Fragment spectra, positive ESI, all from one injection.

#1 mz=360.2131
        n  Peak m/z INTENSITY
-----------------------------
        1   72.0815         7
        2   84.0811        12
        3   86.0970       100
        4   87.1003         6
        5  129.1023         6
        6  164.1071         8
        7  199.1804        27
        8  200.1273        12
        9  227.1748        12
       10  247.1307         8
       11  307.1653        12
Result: C16H30N3O6+; most likely C16H29N3O6 as [M+H]+. No structure assigned. (p = 0.97). It comes off at 1.2 min.
Ranked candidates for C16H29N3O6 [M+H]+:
- Ile-Ile-Asp, CCC(C)C(N)C(=O)NC(C(=O)NC(CC(=O)O)C(=O)O)C(C)CC (0.11)
- Ile-Leu-Asp, CCC(C)C(N)C(=O)NC(CC(C)C)C(=O)NC(CC(=O)O)C(=O)O (0.09)
- Leu-Ile-Asp, CCC(C)C(NC(=O)C(N)CC(C)C)C(=O)NC(CC(=O)O)C(=O)O (0.08)
- Leu-Leu-Asp, CC(C)CC(N)C(=O)NC(CC(C)C)C(=O)NC(CC(=O)O)C(=O)O (0.06)
- not listed (0.66)
Fragment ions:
- m/z 72.0815 C4H10N+
- m/z 84.0811 C5H10N+
- m/z 86.0970 C5H12N+
- m/z 129.1023 C6H13N2O+
- m/z 164.1071 C10H14NO+
- m/z 199.1804 C11H23N2O+
- m/z 307.1653 C16H23N2O4+ (2 H2O + NH3 lost)

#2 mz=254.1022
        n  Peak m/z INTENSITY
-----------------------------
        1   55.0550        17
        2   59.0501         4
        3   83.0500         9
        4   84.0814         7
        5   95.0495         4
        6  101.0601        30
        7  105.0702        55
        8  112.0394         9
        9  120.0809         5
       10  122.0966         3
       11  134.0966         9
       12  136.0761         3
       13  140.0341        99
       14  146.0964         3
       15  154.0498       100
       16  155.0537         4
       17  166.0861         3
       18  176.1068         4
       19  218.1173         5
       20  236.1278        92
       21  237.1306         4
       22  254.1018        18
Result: C12H16NO5+; most likely C12H15NO5 as [M+H]+. No structure assigned. (p = 0.80). It comes off at 0.9 min.
Fragment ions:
- m/z 55.0550 C4H7+
- m/z 59.0501 C3H7O+
- m/z 83.0500 C5H7O+
- m/z 84.0814 C5H10N+
- m/z 101.0601 C5H9O2+
- m/z 105.0702 C8H9+
- m/z 112.0394 C5H6NO2+
- m/z 120.0809 C8H10N+
- m/z 134.0966 C9H12N+
- m/z 140.0341 C6H6NO3+
- m/z 154.0498 C7H8NO3+
- m/z 254.1018 C12H16NO5+ (precursor)

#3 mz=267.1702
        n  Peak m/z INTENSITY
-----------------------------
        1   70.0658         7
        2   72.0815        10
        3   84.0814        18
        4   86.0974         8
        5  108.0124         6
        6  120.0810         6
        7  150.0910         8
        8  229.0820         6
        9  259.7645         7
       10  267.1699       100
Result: Tentative composition C14H23N2O3+. This scan alone may not settle the call. (p = 0.87). It comes off at 2.0 min.
Fragment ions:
- m/z 70.0658 C4H8N+
- m/z 72.0815 C4H10N+
- m/z 84.0814 C5H10N+
- m/z 86.0974 C5H12N+
- m/z 120.0810 C8H10N+
- m/z 150.0910 C9H12NO+
- m/z 267.1699 C14H23N2O3+ (precursor)

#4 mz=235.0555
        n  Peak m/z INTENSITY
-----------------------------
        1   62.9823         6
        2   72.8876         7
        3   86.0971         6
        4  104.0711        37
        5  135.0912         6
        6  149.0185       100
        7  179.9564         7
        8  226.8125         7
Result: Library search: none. No confident formula. Small ions: 104.0711 C4H10NO2+. It comes off at 1.8 min.

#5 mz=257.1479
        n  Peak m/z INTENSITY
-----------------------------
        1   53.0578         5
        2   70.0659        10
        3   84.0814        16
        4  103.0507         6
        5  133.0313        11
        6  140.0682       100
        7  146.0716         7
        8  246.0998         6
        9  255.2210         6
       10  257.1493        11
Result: Tentative composition C10H22N2NaO4+. This scan alone may not settle the call. (p = 0.60). It comes off at 1.1 min.
Fragment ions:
- m/z 70.0659 C4H8N+
- m/z 84.0814 C5H10N+
- m/z 103.0507 C3H7N2O2+
- m/z 140.0682 C5H11NNaO2+
- m/z 257.1493 C10H22N2NaO4+ (precursor)

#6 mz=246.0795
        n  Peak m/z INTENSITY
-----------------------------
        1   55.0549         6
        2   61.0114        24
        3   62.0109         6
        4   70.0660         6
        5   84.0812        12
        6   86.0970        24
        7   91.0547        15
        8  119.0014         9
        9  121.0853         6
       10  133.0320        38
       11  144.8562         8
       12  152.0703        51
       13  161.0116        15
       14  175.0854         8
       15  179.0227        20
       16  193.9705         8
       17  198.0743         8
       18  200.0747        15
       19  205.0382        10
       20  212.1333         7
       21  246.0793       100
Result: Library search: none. No confident formula. Precursor loses CH2O2 to 200.0747. Small ions: 91.0547 C7H7+, 86.0970 C5H12N+, 84.0812 C5H10N+. Often a marker: 91.0547 (benzyl or tropylium), 86.0970 (leucine or isoleucine immonium), 84.0812 (lysine or pipecolate immonium); isomers are possible. It comes off at 1.8 min.

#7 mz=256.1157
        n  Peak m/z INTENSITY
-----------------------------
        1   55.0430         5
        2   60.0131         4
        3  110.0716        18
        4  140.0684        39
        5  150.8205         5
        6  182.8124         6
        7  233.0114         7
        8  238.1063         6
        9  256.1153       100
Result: Tentative composition C10H19NNaO5+. This scan alone may not settle the call. (p = 0.79). It comes off at 1.7 min.
Fragment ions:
- m/z 140.0684 C5H11NNaO2+
- m/z 238.1063 C10H17NNaO4+ (H2O lost)
- m/z 256.1153 C10H19NNaO5+ (precursor)

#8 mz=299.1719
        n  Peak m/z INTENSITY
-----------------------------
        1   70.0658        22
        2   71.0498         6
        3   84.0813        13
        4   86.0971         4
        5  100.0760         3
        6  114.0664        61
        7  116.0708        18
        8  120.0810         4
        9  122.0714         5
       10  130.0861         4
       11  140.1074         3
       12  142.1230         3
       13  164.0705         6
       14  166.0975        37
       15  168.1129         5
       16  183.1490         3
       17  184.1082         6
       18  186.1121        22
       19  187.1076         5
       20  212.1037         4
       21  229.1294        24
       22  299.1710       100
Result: Tentative composition C13H23N4O4+. (p = 0.64). It comes off at 0.7 min.
Fragment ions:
- m/z 70.0658 C4H8N+
- m/z 71.0498 C4H7O+
- m/z 84.0813 C5H10N+
- m/z 86.0971 C5H12N+
- m/z 100.0760 C5H10NO+
- m/z 114.0664 C4H8N3O+
- m/z 120.0810 C8H10N+
- m/z 122.0714 C6H8N3+
- m/z 130.0861 C6H12NO2+
- m/z 140.1074 C8H14NO+
- m/z 142.1230 C8H16NO+
- m/z 164.0705 C9H10NO2+
- m/z 166.0975 C8H12N3O+
- m/z 168.1129 C8H14N3O+
- m/z 183.1490 C10H19N2O+
- m/z 184.1082 C8H14N3O2+
- m/z 186.1121 C9H16NO3+
- m/z 187.1076 C8H15N2O3+
- m/z 212.1037 C9H14N3O3+ (C4H9NO lost)
- m/z 229.1294 C9H17N4O3+ (C4H6O lost)
- m/z 299.1710 C13H23N4O4+ (precursor)

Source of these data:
Species: Rattus norvegicus
Instrument: Q Exactive
Sample metadata: material: feces; time: time point 1; treatment: control diet; latitude and longitude as deposited: 42.06 N, 87.67 W; method: C18 reverse phase, positive mode, Q Exactive; extract: methanol-water methanol-water (1:1); strain: Sprague Dawley
Title: ONR Primary - Stool and Plasma
Tags: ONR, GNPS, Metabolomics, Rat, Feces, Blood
